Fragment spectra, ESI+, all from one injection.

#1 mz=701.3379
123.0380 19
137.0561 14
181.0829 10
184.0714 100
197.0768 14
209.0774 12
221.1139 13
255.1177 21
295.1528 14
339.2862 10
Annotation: No annotation. It comes off at 11.3 min.

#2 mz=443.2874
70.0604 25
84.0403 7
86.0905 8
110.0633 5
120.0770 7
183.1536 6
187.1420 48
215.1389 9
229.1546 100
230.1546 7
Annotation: Ion C21H39N4O6+, likely [M+H]+ of C21H38N4O6; structure open. A better scan would help confirm this. It comes off at 4.0 min.
Assigned peaks: 230.1546 = C15H20NO+ | 229.1546 = C11H21N2O3+ | 215.1389 = C10H19N2O3+ | 120.0770 = C3H10N3O2+
Chance of each structure for C21H38N4O6 [M+H]+: 0.04 CCC(C)C(NC(=O)C1CCCN1C(=O)C(NC(=O)C(N)C(C)O)C(C)CC)C(=O)O (in silico) | 0.03 CCC(C)C(NC(=O)C(N)C(C)O)C(=O)N1CCCC1C(=O)NC(CC(C)C)C(=O)O (in silico) | 0.03 CCC(C)C(N)C(=O)NC(C(=O)N1CCCC1C(=O)NC(CC(C)C)C(=O)O)C(C)O | 0.03 CCC(C)C(NC(=O)C1CCCN1C(=O)C(CC(C)C)NC(=O)C(N)C(C)O)C(=O)O (in silico) | 0.87 none of these

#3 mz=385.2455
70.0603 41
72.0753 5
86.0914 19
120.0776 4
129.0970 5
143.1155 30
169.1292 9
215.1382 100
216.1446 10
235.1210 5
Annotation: Ion C18H33N4O5+, likely [M+H]+ of C18H32N4O5; structure open. Class: Polypeptides. A better scan would help confirm this. It comes off at 3.6 min.
Assigned peaks: 215.1382 = C10H19N2O3+ | 120.0776 = C3H10N3O2+
Chance of each structure for C18H32N4O5 [M+H]+: 0.08 CC(C)CC(NC(=O)CN)C(=O)N1CCCC1C(=O)NC(C(=O)O)C(C)C (in silico) | 0.07 CCC(C)C(NC(=O)CN)C(=O)N1CCCC1C(=O)NC(C(=O)O)C(C)C (in silico) | 0.85 none of these

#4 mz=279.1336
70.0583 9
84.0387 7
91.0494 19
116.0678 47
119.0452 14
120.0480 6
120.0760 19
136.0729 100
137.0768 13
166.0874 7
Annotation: [M+H]+ of C14H18N2O4; probably tyrosyl-proline, NC(Cc1ccc(O)cc1)C(=O)N1CCCC1C(=O)O or a near isomer. A better scan would help confirm this. It comes off at 1.9 min.
Assigned peaks: 119.0452 = C3H7N2O3+ | 91.0494 = C2H7N2O2+
Chance of each structure for C14H18N2O4 [M+H]+: 0.86 tyrosyl-proline, NC(Cc1ccc(O)cc1)C(=O)N1CCCC1C(=O)O | 0.14 none of these

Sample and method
Species: Homo sapiens
Instrument: maXis
Study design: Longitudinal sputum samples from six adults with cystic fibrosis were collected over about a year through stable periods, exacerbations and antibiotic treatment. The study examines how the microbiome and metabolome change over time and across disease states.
Sample metadata: extract: ethyl acetate and methanol; method: Bruker maXis Impact II, C18 reversed-phase LC-MS/MS; material: sputum; clinical group: cystic fibrosis
Dataset: Longitudinal CF Sputum Samples
Tags: Cystic Fibrosis
